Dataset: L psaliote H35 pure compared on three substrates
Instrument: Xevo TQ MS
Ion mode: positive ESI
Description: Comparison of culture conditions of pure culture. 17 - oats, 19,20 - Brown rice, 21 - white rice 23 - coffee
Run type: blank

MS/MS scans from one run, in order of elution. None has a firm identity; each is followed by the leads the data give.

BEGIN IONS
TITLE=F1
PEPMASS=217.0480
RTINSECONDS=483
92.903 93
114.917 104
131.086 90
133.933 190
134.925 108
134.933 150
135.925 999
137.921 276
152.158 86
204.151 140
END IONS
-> Reads as inorganic or metal-containing ion.

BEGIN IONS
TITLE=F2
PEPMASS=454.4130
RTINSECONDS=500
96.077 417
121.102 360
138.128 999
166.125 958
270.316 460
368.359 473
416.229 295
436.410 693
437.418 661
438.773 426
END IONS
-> No confident match or formula.

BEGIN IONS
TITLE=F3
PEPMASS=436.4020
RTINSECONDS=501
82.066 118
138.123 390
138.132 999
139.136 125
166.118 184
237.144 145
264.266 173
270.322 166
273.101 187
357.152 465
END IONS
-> No confident match or formula.

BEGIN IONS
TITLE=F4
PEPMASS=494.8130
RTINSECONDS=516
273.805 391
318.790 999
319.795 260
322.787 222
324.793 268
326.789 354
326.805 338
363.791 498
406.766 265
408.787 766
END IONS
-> Reads as inorganic or metal-containing ion.

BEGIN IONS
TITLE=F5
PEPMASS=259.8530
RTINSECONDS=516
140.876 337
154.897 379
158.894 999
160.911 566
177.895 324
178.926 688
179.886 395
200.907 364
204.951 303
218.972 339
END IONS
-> Reads as inorganic or metal-containing ion.

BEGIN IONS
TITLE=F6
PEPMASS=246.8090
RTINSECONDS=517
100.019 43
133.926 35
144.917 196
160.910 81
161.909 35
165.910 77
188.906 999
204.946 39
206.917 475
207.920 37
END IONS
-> Reads as inorganic or metal-containing ion.

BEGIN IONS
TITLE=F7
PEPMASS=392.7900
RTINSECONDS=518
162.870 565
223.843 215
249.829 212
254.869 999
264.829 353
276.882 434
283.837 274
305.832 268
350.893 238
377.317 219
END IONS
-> Reads as inorganic or metal-containing ion.

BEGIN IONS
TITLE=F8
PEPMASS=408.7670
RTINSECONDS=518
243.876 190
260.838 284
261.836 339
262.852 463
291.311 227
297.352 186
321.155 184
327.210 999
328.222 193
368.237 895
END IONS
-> Reads as inorganic or metal-containing ion.

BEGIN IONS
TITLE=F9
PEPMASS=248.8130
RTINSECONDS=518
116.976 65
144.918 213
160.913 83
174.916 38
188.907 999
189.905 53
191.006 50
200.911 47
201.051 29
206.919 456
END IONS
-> Reads as inorganic or metal-containing ion.

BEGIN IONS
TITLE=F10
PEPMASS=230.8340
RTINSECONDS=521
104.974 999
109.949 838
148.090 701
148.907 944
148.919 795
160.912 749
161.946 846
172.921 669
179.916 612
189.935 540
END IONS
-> Ion formula probably C4HBrKS2+. Much of the strong signal is not assigned to this ion.

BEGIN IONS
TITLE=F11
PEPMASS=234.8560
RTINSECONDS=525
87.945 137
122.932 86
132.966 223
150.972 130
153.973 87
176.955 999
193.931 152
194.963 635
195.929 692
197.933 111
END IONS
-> Reads as inorganic or metal-containing ion.

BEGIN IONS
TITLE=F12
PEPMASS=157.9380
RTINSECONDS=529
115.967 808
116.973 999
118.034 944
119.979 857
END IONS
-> Reads as inorganic or metal-containing ion.

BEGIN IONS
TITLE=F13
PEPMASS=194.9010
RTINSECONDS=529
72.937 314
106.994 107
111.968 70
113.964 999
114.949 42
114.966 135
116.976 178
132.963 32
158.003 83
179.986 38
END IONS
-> Reads as inorganic or metal-containing ion.

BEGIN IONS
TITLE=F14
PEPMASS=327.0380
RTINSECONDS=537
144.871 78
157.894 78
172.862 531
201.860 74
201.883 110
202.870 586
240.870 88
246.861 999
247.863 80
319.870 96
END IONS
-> Reads as inorganic or metal-containing ion.

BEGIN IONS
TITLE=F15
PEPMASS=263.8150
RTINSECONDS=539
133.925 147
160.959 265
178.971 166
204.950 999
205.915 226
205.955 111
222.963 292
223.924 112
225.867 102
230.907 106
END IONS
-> Reads as inorganic or metal-containing ion.
